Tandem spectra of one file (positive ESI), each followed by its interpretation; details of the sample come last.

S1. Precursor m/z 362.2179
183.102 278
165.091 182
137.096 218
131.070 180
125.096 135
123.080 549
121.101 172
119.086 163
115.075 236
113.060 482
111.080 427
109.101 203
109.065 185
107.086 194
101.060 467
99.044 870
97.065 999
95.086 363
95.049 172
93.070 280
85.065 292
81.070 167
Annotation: Likely formula C17H28O7 ([M+NH4]+, ion C17H32NO7+). tR 559 s.
Assigned peaks: m/z 183.102 C10H15O3+ | m/z 165.091 C10H13O2+ | m/z 137.096 C9H13O+ | m/z 131.070 C6H11O3+ | m/z 125.096 C8H13O+ | m/z 119.086 C9H11+ | m/z 115.075 C6H11O2+ | m/z 113.060 C6H9O2+ | m/z 111.080 C7H11O+ | m/z 109.101 C8H13+ | m/z 109.065 C7H9O+ | m/z 107.086 C8H11+ | m/z 101.060 C5H9O2+ | m/z 99.044 C5H7O2+ | m/z 97.065 C6H9O+ | m/z 95.086 C7H11+ | m/z 95.049 C6H7O+ | m/z 93.070 C7H9+ | m/z 85.065 C5H9O+ | m/z 81.070 C6H9+

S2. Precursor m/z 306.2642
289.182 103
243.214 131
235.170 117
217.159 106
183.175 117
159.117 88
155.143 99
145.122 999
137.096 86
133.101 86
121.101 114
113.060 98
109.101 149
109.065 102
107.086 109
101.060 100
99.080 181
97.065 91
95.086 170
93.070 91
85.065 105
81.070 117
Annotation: Ion formula probably C16H36NO4+. tR 562 s.
Assigned peaks: m/z 159.117 C12H15+ | m/z 155.143 C10H19O+ | m/z 145.122 C8H17O2+ | m/z 137.096 C9H13O+ | m/z 113.060 C6H9O2+ | m/z 109.101 C8H13+ | m/z 109.065 C7H9O+ | m/z 107.086 C8H11+ | m/z 101.060 C5H9O2+ | m/z 99.080 C6H11O+ | m/z 97.065 C6H9O+ | m/z 95.086 C7H11+ | m/z 93.070 C7H9+ | m/z 85.065 C5H9O+ | m/z 81.070 C6H9+

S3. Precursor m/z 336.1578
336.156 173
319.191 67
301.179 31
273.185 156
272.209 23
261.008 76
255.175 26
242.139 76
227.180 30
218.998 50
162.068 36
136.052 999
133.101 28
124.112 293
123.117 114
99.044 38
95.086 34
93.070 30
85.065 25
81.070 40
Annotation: Ion formula probably C15H27ClNO5+. tR 566 s.
Ranked candidates for C15H26ClNO5 [M+H]+: CC1(C)CC(OC(=O)CCC(=O)O)CC(C)(C)N1OCCCl (in silico) 0.15 | something else 0.85
Assigned peaks: m/z 336.156 precursor | m/z 242.139 C12H20NO4+ | m/z 136.052 C5H11ClNO+ | m/z 124.112 C8H14N+ | m/z 123.117 C9H15+ | m/z 81.070 C6H9+

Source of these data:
Source given for the study: environmental samples
Instrument: Q Exactive
Preparation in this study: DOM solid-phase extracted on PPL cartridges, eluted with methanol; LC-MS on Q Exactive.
Setting: water depth 900 m
Extract: PPL solid-phase extraction, methanol
Material: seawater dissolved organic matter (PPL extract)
Project: DOM - Patagonia Fjord
MassIVE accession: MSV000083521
